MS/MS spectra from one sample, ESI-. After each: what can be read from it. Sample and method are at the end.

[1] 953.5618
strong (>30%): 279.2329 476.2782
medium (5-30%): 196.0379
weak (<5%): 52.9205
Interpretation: Best ion formula, uncertain: C46H87N2O14P2-. Class: Glycerophospholipids.
Peak assignments: 196.0379 = C5H11NO5P-; 279.2329 = C18H31O2-; 476.2782 = C23H43NO7P-

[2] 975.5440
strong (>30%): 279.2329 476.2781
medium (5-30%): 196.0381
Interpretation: Best ion formula, uncertain: C46H86N2NaO14P2-. Another ion of the same compound would help confirm this.
Peak assignments: 279.2329 = C18H31O2-

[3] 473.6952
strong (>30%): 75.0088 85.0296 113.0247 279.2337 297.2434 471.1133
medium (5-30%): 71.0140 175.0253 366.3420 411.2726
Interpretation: Formula: undetermined. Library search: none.

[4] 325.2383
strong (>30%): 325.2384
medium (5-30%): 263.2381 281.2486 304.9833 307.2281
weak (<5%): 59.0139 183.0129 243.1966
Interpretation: Tentatively the lipid FA 19:2;O2 (C19H34O4, [M-H]-).
Peak assignments: 243.1966 = C14H27O3- (loss of C5H6O); 263.2381 = C18H31O- (loss of CH2O3); 281.2486 = C18H33O2- (loss of CO2); 307.2281 = C19H31O3- (loss of H2O); 325.2384 = precursor

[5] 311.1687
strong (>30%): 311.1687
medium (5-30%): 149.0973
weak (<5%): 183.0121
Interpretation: Best ion formula, uncertain: C17H27O3S-. Class: Benzene and substituted derivatives.
Peak assignments: 149.0973 = C10H13O-; 183.0121 = C8H7O3S-; 311.1687 = precursor

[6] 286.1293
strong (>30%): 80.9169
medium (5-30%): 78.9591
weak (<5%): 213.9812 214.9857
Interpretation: Best ion formula, uncertain: C13H20NO6-.

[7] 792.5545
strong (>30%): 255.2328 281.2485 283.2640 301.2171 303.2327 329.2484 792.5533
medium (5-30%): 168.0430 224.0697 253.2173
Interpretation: Best ion formula, uncertain: C45H79NO8P-. Class: Glycerophospholipids.
Peak assignments: 168.0430 = C4H11NO4P-; 224.0697 = C7H15NO5P-; 253.2173 = C16H29O2-; 255.2328 = C16H31O2-; 281.2485 = C18H33O2-; 283.2640 = C18H35O2-; 301.2171 = C20H29O2-; 303.2327 = C20H31O2-; 329.2484 = C22H33O2-; 792.5533 = precursor

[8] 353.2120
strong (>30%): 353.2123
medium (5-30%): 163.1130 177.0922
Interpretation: C23H29O3-; most likely C23H30O3 as [M-H]-. No structure assigned. Class: Benzene and substituted derivatives.
Peak assignments: 163.1130 = C11H15O-; 177.0922 = C11H13O2-; 353.2123 = precursor
Possible structures for C23H30O3 [M-H]- (probability): Cc1cc(Cc2cc(C)cc(C(C)(C)C=O)c2O)c(O)c(C(C)(C)C)c1 (in silico) 10%; Cc1cc(C(C)(C)C)cc(Cc2cc(C(C)(C)C)cc(C=O)c2O)c1O 9%; Cc1cc(Cc2cc(C=O)cc(C(C)(C)C)c2O)c(O)c(C(C)(C)C)c1 (in silico) 4%; bis(3-tert-butyl-2-hydroxy-5-methylphenyl)methanone, Cc1cc(C(=O)c2cc(C)cc(C(C)(C)C)c2O)c(O)c(C(C)(C)C)c1 3%; other 74%
